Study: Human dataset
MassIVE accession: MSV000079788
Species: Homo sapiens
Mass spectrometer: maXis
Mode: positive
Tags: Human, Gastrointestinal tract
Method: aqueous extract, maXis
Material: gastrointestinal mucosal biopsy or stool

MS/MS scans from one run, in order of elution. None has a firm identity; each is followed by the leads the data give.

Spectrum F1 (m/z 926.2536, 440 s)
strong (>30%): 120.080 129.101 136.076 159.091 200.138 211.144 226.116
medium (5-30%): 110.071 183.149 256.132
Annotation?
Low-mass fragments fit 136.076 C8H10NO+.

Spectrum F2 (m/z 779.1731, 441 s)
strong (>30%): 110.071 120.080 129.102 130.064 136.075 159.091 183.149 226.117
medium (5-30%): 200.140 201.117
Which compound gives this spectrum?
Unassigned.

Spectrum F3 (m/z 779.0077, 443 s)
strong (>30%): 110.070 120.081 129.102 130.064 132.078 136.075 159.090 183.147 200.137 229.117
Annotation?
Low-mass fragments fit 120.081 C8H10N+.

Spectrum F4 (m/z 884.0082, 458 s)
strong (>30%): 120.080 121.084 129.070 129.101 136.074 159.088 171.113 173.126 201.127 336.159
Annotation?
Low-mass fragments fit 129.070 C10H9+.

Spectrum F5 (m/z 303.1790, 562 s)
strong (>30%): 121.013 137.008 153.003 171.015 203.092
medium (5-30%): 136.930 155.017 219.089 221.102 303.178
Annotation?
No confident match or formula.

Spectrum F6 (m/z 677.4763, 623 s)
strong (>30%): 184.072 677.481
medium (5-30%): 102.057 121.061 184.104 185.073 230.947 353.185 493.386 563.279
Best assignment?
Unassigned.

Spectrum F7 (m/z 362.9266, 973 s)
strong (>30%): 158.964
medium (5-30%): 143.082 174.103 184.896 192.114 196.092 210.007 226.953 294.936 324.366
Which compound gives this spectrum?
Unknown.
